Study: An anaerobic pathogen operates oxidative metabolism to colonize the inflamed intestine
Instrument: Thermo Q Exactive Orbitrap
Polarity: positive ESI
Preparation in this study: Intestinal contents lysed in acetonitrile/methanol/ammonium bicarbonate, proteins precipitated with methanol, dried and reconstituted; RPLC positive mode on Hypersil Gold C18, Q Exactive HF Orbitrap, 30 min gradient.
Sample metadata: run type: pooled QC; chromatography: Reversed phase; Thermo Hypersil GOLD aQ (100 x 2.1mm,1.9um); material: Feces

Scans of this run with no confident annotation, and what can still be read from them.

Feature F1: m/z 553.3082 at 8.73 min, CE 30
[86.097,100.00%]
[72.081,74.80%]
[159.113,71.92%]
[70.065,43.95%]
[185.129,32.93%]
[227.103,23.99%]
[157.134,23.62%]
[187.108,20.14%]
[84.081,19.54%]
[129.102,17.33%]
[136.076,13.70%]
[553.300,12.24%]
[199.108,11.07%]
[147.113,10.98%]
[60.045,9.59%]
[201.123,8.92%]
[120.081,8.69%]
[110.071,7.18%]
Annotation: Small ions: 159.113 C7H15N2O2+, 157.134 C8H17N2O+, 147.113 C6H15N2O2+, 136.076 C8H10NO+, 129.102 C6H13N2O+, 120.081 C8H10N+, 110.071 C5H8N3+, 86.097 C5H12N+, 84.081 C5H10N+, 72.081 C4H10N+, 70.065 C4H8N+, 60.045 C2H6NO+. Possible markers: 86.097 (leucine or isoleucine immonium), 84.081 (lysine or pipecolate immonium), 70.065 (proline immonium). The spectrum may be mixed.

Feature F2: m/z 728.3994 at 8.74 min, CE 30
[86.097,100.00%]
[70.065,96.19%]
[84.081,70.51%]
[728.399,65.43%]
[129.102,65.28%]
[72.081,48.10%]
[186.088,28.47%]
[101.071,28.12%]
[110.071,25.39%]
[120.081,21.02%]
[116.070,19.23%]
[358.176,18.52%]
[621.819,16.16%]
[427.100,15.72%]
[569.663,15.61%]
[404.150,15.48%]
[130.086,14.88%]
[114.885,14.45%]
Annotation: Small ions: 130.086 C6H12NO2+, 129.102 C6H13N2O+, 120.081 C8H10N+, 110.071 C5H8N3+, 101.071 C4H9N2O+, 86.097 C5H12N+, 84.081 C5H10N+, 72.081 C4H10N+, 70.065 C4H8N+. Possible markers: 120.081 (phenylalanine immonium), 110.071 (histidine immonium), 86.097 (leucine or isoleucine immonium).

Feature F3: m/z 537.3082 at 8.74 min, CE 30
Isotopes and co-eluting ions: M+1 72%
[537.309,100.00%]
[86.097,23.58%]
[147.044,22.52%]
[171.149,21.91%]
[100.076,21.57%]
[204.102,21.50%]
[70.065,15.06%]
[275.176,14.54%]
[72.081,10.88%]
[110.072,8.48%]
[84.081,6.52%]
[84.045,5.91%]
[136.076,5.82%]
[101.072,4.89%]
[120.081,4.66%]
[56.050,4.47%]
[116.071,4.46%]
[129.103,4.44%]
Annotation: Small ions: 171.149 C9H19N2O+, 129.103 C6H13N2O+, 120.081 C8H10N+, 116.071 C5H10NO2+, 110.072 C5H8N3+, 100.076 C5H10NO+, 86.097 C5H12N+, 84.081 C5H10N+, 72.081 C4H10N+, 70.065 C4H8N+, 56.050 C3H6N+. Possible markers: 120.081 (phenylalanine immonium), 110.072 (histidine immonium), 86.097 (leucine or isoleucine immonium).

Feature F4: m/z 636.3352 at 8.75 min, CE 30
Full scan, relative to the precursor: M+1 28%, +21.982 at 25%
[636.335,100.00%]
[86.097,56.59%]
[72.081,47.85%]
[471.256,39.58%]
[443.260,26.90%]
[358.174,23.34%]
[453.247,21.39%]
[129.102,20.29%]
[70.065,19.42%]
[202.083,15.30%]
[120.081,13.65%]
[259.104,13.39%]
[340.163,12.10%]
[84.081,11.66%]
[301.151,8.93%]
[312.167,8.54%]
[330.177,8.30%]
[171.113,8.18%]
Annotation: Ion formula probably C29H46N7O9+. Estimated probability 0.55.
Assigned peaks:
  70.065: C4H8N+
  72.081: C4H10N+
  84.081: C5H10N+
  86.097: C5H12N+
  120.081: C8H10N+
  129.102: C6H13N2O+
  171.113: C8H15N2O2+
  259.104: C9H15N4O5+
  301.151: C12H21N4O5+
  312.167: C13H22N5O4+
  330.177: C13H24N5O5+
  340.163: C16H24N2O6+•
  443.260: C19H35N6O6+
  471.256: C20H35N6O7+
  636.335: C29H46N7O9+ (precursor)

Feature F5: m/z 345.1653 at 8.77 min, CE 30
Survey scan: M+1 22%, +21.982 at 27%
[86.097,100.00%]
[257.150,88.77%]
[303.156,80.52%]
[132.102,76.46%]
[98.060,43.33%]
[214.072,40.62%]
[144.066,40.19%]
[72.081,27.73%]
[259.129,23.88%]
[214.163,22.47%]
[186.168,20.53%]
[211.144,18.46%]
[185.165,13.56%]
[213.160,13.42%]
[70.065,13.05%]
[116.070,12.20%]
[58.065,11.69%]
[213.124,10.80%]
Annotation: Ion formula probably C15H25N2O7+. Estimated probability 0.53.
Assigned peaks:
  58.065: C3H8N+
  70.065: C4H8N+
  72.081: C4H10N+
  86.097: C5H12N+
  98.060: C5H8NO+
  116.070: C5H10NO2+
  132.102: C6H14NO2+
  144.066: C6H10NO3+
  185.165: C10H21N2O+
  211.144: C11H19N2O2+
  213.124: C10H17N2O3+
  213.160: C11H21N2O2+
  214.072: C9H12NO5+
  257.150: C12H21N2O4+
  259.129: C11H19N2O5+
  303.156: C13H23N2O6+

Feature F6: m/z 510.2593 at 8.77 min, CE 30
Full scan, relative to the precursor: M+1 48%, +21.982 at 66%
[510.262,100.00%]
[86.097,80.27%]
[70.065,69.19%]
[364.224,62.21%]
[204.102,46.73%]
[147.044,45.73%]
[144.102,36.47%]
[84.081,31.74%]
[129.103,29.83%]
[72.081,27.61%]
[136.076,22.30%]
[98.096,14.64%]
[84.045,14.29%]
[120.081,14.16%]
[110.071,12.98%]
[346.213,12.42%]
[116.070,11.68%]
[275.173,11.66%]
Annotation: Small ions: 144.102 C7H14NO2+, 136.076 C8H10NO+, 129.103 C6H13N2O+, 120.081 C8H10N+, 116.070 C5H10NO2+, 110.071 C5H8N3+, 98.096 C6H12N+, 86.097 C5H12N+, 84.081 C5H10N+, 72.081 C4H10N+, 70.065 C4H8N+. Possible markers: 136.076 (tyrosine immonium), 120.081 (phenylalanine immonium), 110.071 (histidine immonium). Candidate ion formulas, none certain: C28H36N3O6+ 0.26.

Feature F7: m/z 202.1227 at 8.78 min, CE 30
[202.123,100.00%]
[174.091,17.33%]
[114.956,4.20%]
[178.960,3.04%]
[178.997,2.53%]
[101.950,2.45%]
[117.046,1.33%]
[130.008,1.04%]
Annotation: Ion formula probably C13H16NO+. Estimated probability 0.56.
Assigned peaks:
  174.091: C11H12NO+
  202.123: C13H16NO+ (precursor)

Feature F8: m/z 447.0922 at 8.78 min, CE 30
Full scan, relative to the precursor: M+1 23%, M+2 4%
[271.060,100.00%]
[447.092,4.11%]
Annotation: Ion C21H19O11+, likely [M+H]+ of C21H18O11; structure open. Estimated probability 0.86.
Assigned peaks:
  271.060: C15H11O5+
  447.092: C21H19O11+ (precursor)

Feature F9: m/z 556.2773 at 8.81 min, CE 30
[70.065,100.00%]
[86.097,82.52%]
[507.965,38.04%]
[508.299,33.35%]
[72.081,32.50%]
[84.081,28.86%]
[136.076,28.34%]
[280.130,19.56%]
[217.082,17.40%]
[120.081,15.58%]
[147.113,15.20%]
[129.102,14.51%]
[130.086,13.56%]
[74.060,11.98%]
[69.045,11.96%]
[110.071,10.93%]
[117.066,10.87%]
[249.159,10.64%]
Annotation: Ion formula probably C28H38N5O7+. The call may need more than this one scan. Estimated probability 0.62. The spectrum may be mixed.
Assigned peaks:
  69.045: C3H5N2+
  70.065: C4H8N+
  72.081: C4H10N+
  74.060: C3H8NO+
  84.081: C5H10N+
  86.097: C5H12N+
  110.071: C5H8N3+
  117.066: C4H9N2O2+
  120.081: C8H10N+
  129.102: C6H13N2O+
  130.086: C6H12NO2+
  136.076: C8H10NO+
  147.113: C6H15N2O2+
  217.082: C8H13N2O5+
  249.159: C14H21N2O2+
  280.130: C13H18N3O4+

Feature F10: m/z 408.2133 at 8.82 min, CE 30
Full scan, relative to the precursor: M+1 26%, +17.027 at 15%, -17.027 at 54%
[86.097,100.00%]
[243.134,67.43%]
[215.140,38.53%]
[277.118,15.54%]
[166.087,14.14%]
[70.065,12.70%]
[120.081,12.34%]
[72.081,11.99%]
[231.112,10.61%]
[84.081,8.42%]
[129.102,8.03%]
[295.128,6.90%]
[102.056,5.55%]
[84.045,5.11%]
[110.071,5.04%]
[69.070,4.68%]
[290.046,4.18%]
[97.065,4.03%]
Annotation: Tentatively Ile-Glu-Phe, CCC(C)C(N)C(=O)NC(CCC(=O)O)C(=O)NC(Cc1ccccc1)C(=O)O or a related isomer (C20H29N3O6, [M+H]+). Estimated probability 0.53.
Assigned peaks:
  69.070: C5H9+
  70.065: C4H8N+
  72.081: C4H10N+
  84.045: C4H6NO+
  84.081: C5H10N+
  86.097: C5H12N+
  97.065: C6H9O+
  102.056: C4H8NO2+
  110.071: C5H8N3+
  120.081: C8H10N+
  129.102: C6H13N2O+
  166.087: C9H12NO2+
  215.140: C10H19N2O3+
  243.134: C11H19N2O4+
  277.118: C14H17N2O4+
Candidates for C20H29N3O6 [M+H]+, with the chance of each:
  Ile-Glu-Phe, CCC(C)C(N)C(=O)NC(CCC(=O)O)C(=O)NC(Cc1ccccc1)C(=O)O: 0.34
  Leu-Glu-Phe, CC(C)CC(N)C(=O)NC(CCC(=O)O)C(=O)NC(Cc1ccccc1)C(=O)O: 0.09
  Glu-Ile-Phe, CCC(C)C(NC(=O)C(N)CCC(=O)O)C(=O)NC(Cc1ccccc1)C(=O)O: 0.04
  something else: 0.53

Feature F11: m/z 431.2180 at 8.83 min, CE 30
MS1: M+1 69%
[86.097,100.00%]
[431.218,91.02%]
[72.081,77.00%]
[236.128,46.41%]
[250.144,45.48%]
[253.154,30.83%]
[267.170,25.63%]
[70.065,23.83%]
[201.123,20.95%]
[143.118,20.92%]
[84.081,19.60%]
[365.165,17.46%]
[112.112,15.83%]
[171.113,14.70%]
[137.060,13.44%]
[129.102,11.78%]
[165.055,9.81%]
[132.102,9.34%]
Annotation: Small ions: 171.113 C8H15N2O2+, 143.118 C7H15N2O+, 137.060 C8H9O2+, 132.102 C6H14NO2+, 129.102 C6H13N2O+, 112.112 C7H14N+, 86.097 C5H12N+, 84.081 C5H10N+, 72.081 C4H10N+, 70.065 C4H8N+. Possible markers: 86.097 (leucine or isoleucine immonium), 84.081 (lysine or pipecolate immonium), 70.065 (proline immonium).

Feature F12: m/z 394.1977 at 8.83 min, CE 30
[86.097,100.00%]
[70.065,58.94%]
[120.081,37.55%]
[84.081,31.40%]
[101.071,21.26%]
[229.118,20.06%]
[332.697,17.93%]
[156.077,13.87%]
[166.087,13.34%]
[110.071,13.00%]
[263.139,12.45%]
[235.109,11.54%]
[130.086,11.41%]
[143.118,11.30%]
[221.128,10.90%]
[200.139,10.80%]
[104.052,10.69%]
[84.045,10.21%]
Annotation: Tentatively Asp-Leu-Phe, CC(C)CC(NC(=O)C(N)CC(=O)O)C(=O)NC(Cc1ccccc1)C(=O)O or a related isomer (C19H27N3O6, [M+H]+). Estimated probability 0.52. The spectrum may be mixed.
Assigned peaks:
  70.065: C4H8N+
  84.045: C4H6NO+
  84.081: C5H10N+
  86.097: C5H12N+
  101.071: C4H9N2O+
  110.071: C5H8N3+
  120.081: C8H10N+
  130.086: C6H12NO2+
  143.118: C7H15N2O+
  156.077: C6H10N3O2+
  166.087: C9H12NO2+
  200.139: C9H18N3O2+
  221.128: C12H17N2O2+
  229.118: C10H17N2O4+
  263.139: C14H19N2O3+

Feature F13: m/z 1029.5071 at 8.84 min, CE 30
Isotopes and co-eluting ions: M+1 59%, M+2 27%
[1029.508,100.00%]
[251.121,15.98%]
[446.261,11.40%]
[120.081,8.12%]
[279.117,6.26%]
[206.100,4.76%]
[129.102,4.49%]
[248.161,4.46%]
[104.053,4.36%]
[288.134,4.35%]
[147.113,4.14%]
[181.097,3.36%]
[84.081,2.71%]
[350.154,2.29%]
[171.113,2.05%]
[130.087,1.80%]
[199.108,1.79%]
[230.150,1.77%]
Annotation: Ion formula probably C48H73N10O13S+. Estimated probability 0.72.
Assigned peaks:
  84.081: C5H10N+
  104.053: C4H10NS+
  120.081: C8H10N+
  129.102: C6H13N2O+
  130.087: C6H12NO2+
  147.113: C6H15N2O2+
  171.113: C8H15N2O2+
  230.150: C10H20N3O3+
  248.161: C10H22N3O4+
  1029.508: C48H73N10O13S+ (precursor)
Candidates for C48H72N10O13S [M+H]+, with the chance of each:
  CSCCC(N)C(=O)NC(Cc1ccccc1)C(=O)NC(C)C(=O)NC(CO)C(=O)NC(Cc1ccccc1)C(=O)N1CCCC1C(=O)NC(C(=O)NC(C(=O)NC(CCCCN)C(=O)O)C(C)O)C(C)O (in silico): 0.12
  something else: 0.88

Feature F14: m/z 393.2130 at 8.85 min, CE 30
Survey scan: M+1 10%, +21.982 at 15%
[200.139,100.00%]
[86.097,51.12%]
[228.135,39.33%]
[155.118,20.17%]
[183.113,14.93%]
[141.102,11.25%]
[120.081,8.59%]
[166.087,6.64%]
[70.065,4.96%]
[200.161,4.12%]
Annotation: Tentatively Asn-Leu-Phe, CC(C)CC(NC(=O)C(N)CC(N)=O)C(=O)NC(Cc1ccccc1)C(=O)O or a related isomer (C19H28N4O5, [M+H]+). Likely class: Polypeptides. Estimated probability 0.52.
Assigned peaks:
  70.065: C4H8N+
  86.097: C5H12N+
  120.081: C8H10N+
  141.102: C7H13N2O+
  155.118: C8H15N2O+
  166.087: C9H12NO2+
  183.113: C9H15N2O2+
  200.139: C9H18N3O2+
  228.135: C10H18N3O3+
Candidates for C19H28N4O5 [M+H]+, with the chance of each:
  Asn-Ile-Phe, CCC(C)C(NC(=O)C(N)CC(N)=O)C(=O)NC(Cc1ccccc1)C(=O)O: 0.06
  Asn-Leu-Phe, CC(C)CC(NC(=O)C(N)CC(N)=O)C(=O)NC(Cc1ccccc1)C(=O)O: 0.05
  something else: 0.89

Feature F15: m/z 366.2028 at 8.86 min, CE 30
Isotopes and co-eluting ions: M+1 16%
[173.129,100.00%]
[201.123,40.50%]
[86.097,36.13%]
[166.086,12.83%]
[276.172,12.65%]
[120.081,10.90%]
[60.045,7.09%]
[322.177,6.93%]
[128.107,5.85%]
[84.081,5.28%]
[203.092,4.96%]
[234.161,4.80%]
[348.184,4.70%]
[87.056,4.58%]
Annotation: Tentatively Ser-Leu-Phe, CC(C)CC(NC(=O)C(N)CO)C(=O)NC(Cc1ccccc1)C(=O)O or a related isomer (C18H27N3O5, [M+H]+). Estimated probability 0.53.
Assigned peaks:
  60.045: C2H6NO+
  84.081: C5H10N+
  86.097: C5H12N+
  87.056: C3H7N2O+
  120.081: C8H10N+
  128.107: C7H14NO+
  166.086: C9H12NO2+
  173.129: C8H17N2O2+
  201.123: C9H17N2O3+
  203.092: C9H15O5+
  234.161: C13H20N3O+
  276.172: C15H22N3O2+
  322.177: C16H24N3O4+
Candidates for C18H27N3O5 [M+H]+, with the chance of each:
  Ser-Leu-Phe, CC(C)CC(NC(=O)C(N)CO)C(=O)NC(Cc1ccccc1)C(=O)O: 0.26
  Ser-Ile-Phe, CCC(C)C(NC(=O)C(N)CO)C(=O)NC(Cc1ccccc1)C(=O)O: 0.07
  something else: 0.67

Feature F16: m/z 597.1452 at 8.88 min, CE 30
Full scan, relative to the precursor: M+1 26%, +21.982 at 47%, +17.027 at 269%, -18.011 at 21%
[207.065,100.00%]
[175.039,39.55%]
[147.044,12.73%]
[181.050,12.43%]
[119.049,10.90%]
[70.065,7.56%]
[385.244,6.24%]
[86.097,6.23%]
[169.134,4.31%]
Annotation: Ion formula probably C26H29O16+. This ion alone may not settle the call. Estimated probability 0.89.
Assigned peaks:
  119.049: C8H7O+
  147.044: C9H7O2+
  175.039: C10H7O3+
  181.050: C9H9O4+
  207.065: C11H11O4+

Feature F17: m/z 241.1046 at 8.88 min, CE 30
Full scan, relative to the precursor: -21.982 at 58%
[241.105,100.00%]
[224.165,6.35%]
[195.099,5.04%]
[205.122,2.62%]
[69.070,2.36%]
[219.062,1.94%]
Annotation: The ion is C10H18NaO5+. This ion alone may not settle the call.

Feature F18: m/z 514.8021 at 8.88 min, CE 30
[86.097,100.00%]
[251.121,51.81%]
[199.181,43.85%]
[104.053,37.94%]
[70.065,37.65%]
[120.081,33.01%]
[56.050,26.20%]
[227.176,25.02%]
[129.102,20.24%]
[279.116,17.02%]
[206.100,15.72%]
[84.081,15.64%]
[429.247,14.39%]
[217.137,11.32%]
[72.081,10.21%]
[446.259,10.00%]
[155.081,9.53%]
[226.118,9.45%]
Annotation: Small ions: 155.081 C7H11N2O2+, 129.102 C6H13N2O+, 120.081 C8H10N+, 86.097 C5H12N+, 84.081 C5H10N+, 72.081 C4H10N+, 70.065 C4H8N+, 56.050 C3H6N+. Possible markers: 120.081 (phenylalanine immonium), 86.097 (leucine or isoleucine immonium), 84.081 (lysine or pipecolate immonium). The spectrum may be mixed.

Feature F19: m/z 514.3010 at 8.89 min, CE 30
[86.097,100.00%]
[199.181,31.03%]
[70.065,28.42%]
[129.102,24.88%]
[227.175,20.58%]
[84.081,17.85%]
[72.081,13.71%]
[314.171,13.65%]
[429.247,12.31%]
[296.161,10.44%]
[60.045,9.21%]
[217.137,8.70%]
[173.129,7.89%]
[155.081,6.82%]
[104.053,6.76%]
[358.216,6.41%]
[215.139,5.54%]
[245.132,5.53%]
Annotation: Small ions: 173.129 C8H17N2O2+, 155.081 C7H11N2O2+, 129.102 C6H13N2O+, 86.097 C5H12N+, 84.081 C5H10N+, 72.081 C4H10N+, 70.065 C4H8N+, 60.045 C2H6NO+. Possible markers: 86.097 (leucine or isoleucine immonium), 84.081 (lysine or pipecolate immonium), 70.065 (proline immonium). The spectrum may be mixed.

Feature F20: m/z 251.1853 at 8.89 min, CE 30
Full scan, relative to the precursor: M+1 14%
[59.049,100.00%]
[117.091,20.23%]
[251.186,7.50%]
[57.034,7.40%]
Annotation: Tentatively Tetrapropylene glycol, CC(O)COC(C)COC(C)COC(C)CO (C12H26O5, [M+H]+). Likely class: Organooxygen compounds. Estimated probability 0.54.
Assigned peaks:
  57.034: C3H5O+
  59.049: C3H7O+
  117.091: C6H13O2+
  251.186: C12H27O5+ (precursor)
Candidates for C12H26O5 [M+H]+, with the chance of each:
  Tetrapropylene glycol, CC(O)COC(C)COC(C)COC(C)CO: 0.54
  CC(O)COCC(C)OC(C)COCC(C)O: 0.07
  1-[2-[2-(2-hydroxypropoxy)propoxy]propoxy]propan-2-ol, CC(O)COCC(C)OCC(C)OCC(C)O: 0.06
  3-[3-[3-(3-hydroxypropoxy)propoxy]propoxy]propan-1-ol, OCCCOCCCOCCCOCCCO: 0.04
  something else: 0.29

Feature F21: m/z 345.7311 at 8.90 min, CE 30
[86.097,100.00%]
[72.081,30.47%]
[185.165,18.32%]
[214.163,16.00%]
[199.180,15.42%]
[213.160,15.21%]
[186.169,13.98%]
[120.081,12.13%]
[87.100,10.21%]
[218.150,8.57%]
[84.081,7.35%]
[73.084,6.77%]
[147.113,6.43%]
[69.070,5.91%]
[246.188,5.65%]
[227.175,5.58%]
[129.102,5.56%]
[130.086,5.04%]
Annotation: Small ions: 130.086 C6H12NO2+, 129.102 C6H13N2O+, 120.081 C8H10N+, 86.097 C5H12N+, 84.081 C5H10N+, 72.081 C4H10N+, 69.070 C5H9+. Possible markers: 86.097 (leucine or isoleucine immonium). The spectrum may be mixed.

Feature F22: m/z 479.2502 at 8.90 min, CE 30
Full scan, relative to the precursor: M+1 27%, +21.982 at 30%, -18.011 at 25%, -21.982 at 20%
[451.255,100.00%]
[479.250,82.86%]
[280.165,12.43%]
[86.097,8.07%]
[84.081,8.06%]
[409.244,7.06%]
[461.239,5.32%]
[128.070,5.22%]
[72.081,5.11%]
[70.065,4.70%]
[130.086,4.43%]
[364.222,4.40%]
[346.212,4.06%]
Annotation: Losses from the precursor: CO to 451.255. Candidate ion formulas, none certain: C23H35N4O7+ 0.60. If right, neutral C23H34N4O7, [M+H]+. If C23H35N4O7+: peaks explained: 461.239 C23H33N4O6+, 451.255 C22H35N4O6+, 409.244 C20H33N4O5+, 364.222 C19H30N3O4+, 346.212 C19H28N3O3+, 280.165 C14H22N3O3+, 130.086 C6H12NO2+, 128.070 C6H10NO2+, 86.097 C5H12N+, 84.081 C5H10N+, 72.081 C4H10N+, 70.065 C4H8N+.

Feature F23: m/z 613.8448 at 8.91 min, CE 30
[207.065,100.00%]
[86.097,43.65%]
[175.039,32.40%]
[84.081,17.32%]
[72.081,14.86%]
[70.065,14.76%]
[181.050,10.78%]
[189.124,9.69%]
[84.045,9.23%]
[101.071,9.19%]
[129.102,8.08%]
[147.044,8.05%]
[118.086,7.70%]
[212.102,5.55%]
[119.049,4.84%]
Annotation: Small ions: 129.102 C6H13N2O+, 118.086 C5H12NO2+, 101.071 C4H9N2O+, 86.097 C5H12N+, 84.081 C5H10N+, 84.045 C4H6NO+, 72.081 C4H10N+, 70.065 C4H8N+. Possible markers: 86.097 (leucine or isoleucine immonium), 84.081 (lysine or pipecolate immonium). The spectrum may be mixed.

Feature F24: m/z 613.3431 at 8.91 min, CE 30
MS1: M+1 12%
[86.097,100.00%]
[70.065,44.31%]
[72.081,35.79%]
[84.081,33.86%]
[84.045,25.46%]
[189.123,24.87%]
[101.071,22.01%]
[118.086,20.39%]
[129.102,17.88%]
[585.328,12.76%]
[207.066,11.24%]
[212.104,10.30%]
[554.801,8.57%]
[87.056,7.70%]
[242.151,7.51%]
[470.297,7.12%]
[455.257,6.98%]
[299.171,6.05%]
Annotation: Small ions: 129.102 C6H13N2O+, 118.086 C5H12NO2+, 101.071 C4H9N2O+, 87.056 C3H7N2O+, 86.097 C5H12N+, 84.081 C5H10N+, 84.045 C4H6NO+, 72.081 C4H10N+, 70.065 C4H8N+. Possible markers: 86.097 (leucine or isoleucine immonium), 84.081 (lysine or pipecolate immonium), 84.045 (glutamate or glutamine fragment).

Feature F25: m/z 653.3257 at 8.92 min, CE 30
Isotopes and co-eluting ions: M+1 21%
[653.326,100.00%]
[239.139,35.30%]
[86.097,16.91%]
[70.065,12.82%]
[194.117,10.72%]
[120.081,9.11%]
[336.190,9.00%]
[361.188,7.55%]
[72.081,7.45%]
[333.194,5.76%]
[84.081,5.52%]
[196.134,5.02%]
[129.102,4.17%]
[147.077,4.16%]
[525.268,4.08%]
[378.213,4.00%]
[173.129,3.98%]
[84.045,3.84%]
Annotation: Small ions: 173.129 C8H17N2O2+, 129.102 C6H13N2O+, 120.081 C8H10N+, 86.097 C5H12N+, 84.081 C5H10N+, 84.045 C4H6NO+, 72.081 C4H10N+, 70.065 C4H8N+. Possible markers: 120.081 (phenylalanine immonium), 86.097 (leucine or isoleucine immonium), 84.081 (lysine or pipecolate immonium).
